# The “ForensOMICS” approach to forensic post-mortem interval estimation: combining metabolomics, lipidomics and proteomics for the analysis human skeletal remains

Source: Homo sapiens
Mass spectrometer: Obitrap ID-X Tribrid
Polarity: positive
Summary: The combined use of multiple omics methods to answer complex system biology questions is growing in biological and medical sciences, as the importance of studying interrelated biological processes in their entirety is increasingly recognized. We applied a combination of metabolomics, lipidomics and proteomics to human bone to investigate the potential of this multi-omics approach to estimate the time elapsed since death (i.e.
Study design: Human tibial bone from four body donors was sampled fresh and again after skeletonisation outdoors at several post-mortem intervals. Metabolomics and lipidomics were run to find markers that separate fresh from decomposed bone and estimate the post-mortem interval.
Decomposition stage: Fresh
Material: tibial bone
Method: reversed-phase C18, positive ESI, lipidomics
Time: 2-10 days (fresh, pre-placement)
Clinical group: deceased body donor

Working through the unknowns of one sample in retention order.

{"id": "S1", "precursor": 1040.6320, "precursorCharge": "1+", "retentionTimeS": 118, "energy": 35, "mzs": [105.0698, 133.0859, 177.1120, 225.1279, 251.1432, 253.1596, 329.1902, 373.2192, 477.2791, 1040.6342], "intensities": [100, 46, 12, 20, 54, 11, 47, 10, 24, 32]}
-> By mass alone: 105.0698 C8H9+.

{"id": "S2", "precursor": 514.3932, "retentionTimeS": 118, "energy": 35, "mzs": [71.0855, 73.0284, 85.1012, 87.0441, 89.0597, 90.0632, 133.0860, 134.0895, 177.1123, 227.2007], "intensities": [23, 15, 19, 14, 100, 11, 72, 9, 35, 10], "ion": ["C5H11+", "C3H5O2+", "C6H13+", "C4H7O2+", "C4H9O2+", "", "", "", "C8H17O4+", "C14H27O2+"]}
-> [M+NH4]+ of C25H52O9; best candidate, uncertain: CCCCCCCCCOCCOCCOCCOCCOCCOCCOCCOCCO. A better scan would help confirm this. The spectrum may be mixed.
Possible structures for C25H52O9 [M+NH4]+ (probability): 0.55 CCCCCCCCCOCCOCCOCCOCCOCCOCCOCCOCCO; 0.45 none of these

{"id": "S3", "precursor": 892.5418, "precursorCharge": "1+", "retentionTimeS": 118, "energy": 35, "mzs": [105.0698, 121.0649, 133.0860, 147.0805, 177.1123, 225.1277, 373.2177, 771.4516, 875.5120, 892.5490], "intensities": [100, 11, 45, 23, 21, 43, 30, 9, 15, 22], "ion": ["C8H9+", "C8H9O+", "", "C10H11O+", "C8H17O4+", "C16H17O+", "C26H29O2+", "C35H72KO15+", "C43H80KO15+", "C43H83KNO15+ precursor"]}
-> Tentative composition C43H83KNO15+. Another ion of the same compound would help confirm this.

{"id": "S4", "precursor": 848.5160, "precursorCharge": "1+", "retentionTimeS": 119, "energy": 35, "mzs": [89.0596, 105.0698, 121.0648, 133.0859, 147.0806, 177.1121, 225.1277, 373.2174, 831.4886, 848.5177], "intensities": [42, 100, 12, 50, 35, 18, 56, 28, 22, 35], "ion": ["", "C8H9+", "C8H9O+", "", "C10H11O+", "", "C16H17O+", "C26H29O2+", "C46H71O13+", "C46H74NO13+ precursor"]}
-> Tentative composition C46H74NO13+.

{"id": "S5", "precursor": 414.3225, "retentionTimeS": 119, "energy": 35, "mzs": [71.0855, 91.0540, 95.0857, 121.0647, 121.1014, 179.1433, 271.1548, 277.2165, 351.2539, 414.3268], "intensities": [16, 13, 20, 15, 13, 31, 14, 41, 100, 19], "ion": ["C5H11+", "C7H7+", "C7H11+", "C8H9O+", "", "C12H19O+", "C14H23O5+", "", "C21H35O4+", ""]}
-> Tentative composition C23H44NO5+. A better scan would help confirm this.

{"id": "S6", "precursor": 628.3871, "retentionTimeS": 119, "energy": 35, "mzs": [89.0597, 105.0699, 121.0648, 133.0860, 147.0806, 177.1123, 225.1278, 403.2336, 415.2554, 507.2962], "intensities": [88, 100, 32, 70, 19, 29, 23, 20, 20, 33], "ion": ["", "C8H9+", "C8H9O+", "", "C10H11O+", "", "C16H17O+", "C20H35O8+", "C21H37NO7+•", "C28H43O8+"]}
-> Tentative composition C36H54NO8+. The spectrum may be mixed.

{"id": "S7", "precursor": 804.4898, "precursorCharge": "1+", "retentionTimeS": 119, "energy": 35, "mzs": [89.0596, 105.0698, 133.0859, 147.0804, 177.1121, 225.1277, 269.1540, 373.2170, 787.4630, 804.4942], "intensities": [33, 100, 49, 22, 18, 42, 15, 24, 17, 17], "ion": ["", "C8H9+", "", "C10H11O+", "", "C16H17O+", "C18H21O2+", "C26H29O2+", "C44H67O12+", "C44H70NO12+ precursor"]}
-> Ion C44H70NO12+, likely [M+NH4]+ of C44H66O12; structure open.

{"id": "S8", "precursor": 356.2805, "retentionTimeS": 120, "energy": 35, "mzs": [67.0540, 69.0698, 79.0540, 81.0697, 93.0698, 95.0856, 153.1273, 171.1378, 186.2214, 293.2117], "intensities": [55, 74, 53, 48, 48, 55, 99, 100, 57, 50], "ion": ["C5H7+", "C5H9+", "C6H7+", "C6H9+", "C7H9+", "C7H11+", "C10H17O+", "C10H19O2+", "C12H28N+", "C18H29O3+"]}
-> Tentative composition C20H38NO4+. A better scan would help confirm this.

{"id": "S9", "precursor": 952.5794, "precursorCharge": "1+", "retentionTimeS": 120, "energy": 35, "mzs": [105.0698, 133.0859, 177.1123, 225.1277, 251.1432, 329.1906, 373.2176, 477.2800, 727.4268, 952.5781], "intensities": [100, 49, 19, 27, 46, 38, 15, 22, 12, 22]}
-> By mass alone: 105.0698 C8H9+.

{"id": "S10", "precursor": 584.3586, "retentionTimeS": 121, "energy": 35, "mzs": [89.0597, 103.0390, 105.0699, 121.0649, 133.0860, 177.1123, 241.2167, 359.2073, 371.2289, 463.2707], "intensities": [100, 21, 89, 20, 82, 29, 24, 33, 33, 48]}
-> Ranked ion formulas (unconfirmed): C34H50NO7+ 0.90. Assuming C34H50NO7+: assigned ions: 463.2707 C26H39O7+, 359.2073 C18H31O7+, 241.2167 C15H29O2+, 121.0649 C8H9O+, 105.0699 C8H9+, 103.0390 C4H7O3+. The spectrum may be mixed.

{"id": "S11", "precursor": 514.3950, "retentionTimeS": 121, "energy": 35, "mzs": [71.0855, 85.1012, 87.0440, 89.0597, 133.0860, 162.0597, 177.1120, 180.1041, 221.1396, 371.2312], "intensities": [23, 26, 16, 100, 60, 11, 29, 11, 12, 13], "ion": ["C5H11+", "C6H13+", "C4H7O2+", "C4H9O2+", "", "", "C8H17O4+", "", "", ""]}
-> [M+NH4]+ of C25H52O9; a weak lead is CCCCCCCCCOCCOCCOCCOCCOCCOCCOCCOCCO or something close to it. The spectrum may be mixed.
Possible structures for C25H52O9 [M+NH4]+ (probability): 0.27 CCCCCCCCCOCCOCCOCCOCCOCCOCCOCCOCCO; 0.03 CC(C)CCCCCCOCCOCCOCCOCCOCCOCCOCCOCCO (in silico); 0.70 none of these

{"id": "S12", "precursor": 358.2964, "precursorCharge": "1+", "retentionTimeS": 122, "energy": 35, "mzs": [71.0492, 95.0856, 95.8618, 174.9496, 184.2063, 186.2215, 210.1879, 237.8960, 256.2634, 270.2798], "intensities": [36, 37, 31, 29, 44, 44, 32, 29, 100, 43], "ion": ["C4H7O+", "C7H11+", "", "", "C12H26N+", "C12H28N+", "", "", "C16H34NO+", "C17H36NO+"]}
-> Tentative composition C20H40NO4+.

{"id": "S13", "precursor": 760.4635, "precursorCharge": "1+", "retentionTimeS": 122, "energy": 35, "mzs": [89.0596, 105.0698, 133.0859, 147.0806, 177.1123, 225.1275, 373.2181, 639.3735, 743.4382, 760.4747], "intensities": [65, 100, 91, 20, 33, 57, 38, 20, 35, 52], "ion": ["C4H9O2+", "C8H9+", "", "C10H11O+", "C8H17O4+", "C16H17O+", "C24H32KN+•", "C29H60KO12+", "", ""]}
-> Tentative composition C37H71KNO12+. Another ion of the same compound would help confirm this.

{"id": "S14", "precursor": 854.5861, "retentionTimeS": 123, "energy": 35, "mzs": [121.0649, 133.0859, 149.0961, 177.1124, 247.2059, 291.2320, 411.0879, 485.9315, 837.5559, 854.5825], "intensities": [13, 65, 13, 24, 39, 60, 12, 11, 45, 100], "ion": ["C8H9O+", "", "C10H13O+", "C8H17O4+", "C17H27O+", "C19H31O2+", "", "", "C43H81O15+", "C43H84NO15+ precursor"]}
-> [M+NH4]+ of C43H80O15; best candidate, uncertain: CCCCCCCCCc1ccc(OCCOCCOCCOCCOCCOCCOCCOCCOCCOCCOCCOCCOCCOCCO)cc1.
Possible structures for C43H80O15 [M+NH4]+ (probability): 0.61 CCCCCCCCCc1ccc(OCCOCCOCCOCCOCCOCCOCCOCCOCCOCCOCCOCCOCCOCCO)cc1; 0.03 CCC(C)CCC(CC)c1ccc(OCCOCCOCCOCCOCCOCCOCCOCCOCCOCCOCCOCCOCCOCCO)cc1; 0.36 none of these

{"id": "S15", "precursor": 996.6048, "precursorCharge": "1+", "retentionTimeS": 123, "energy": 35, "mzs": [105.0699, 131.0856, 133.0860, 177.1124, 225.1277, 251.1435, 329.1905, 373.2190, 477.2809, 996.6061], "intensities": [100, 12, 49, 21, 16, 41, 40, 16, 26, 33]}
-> By mass alone: 131.0856 C10H11+, 105.0699 C8H9+.
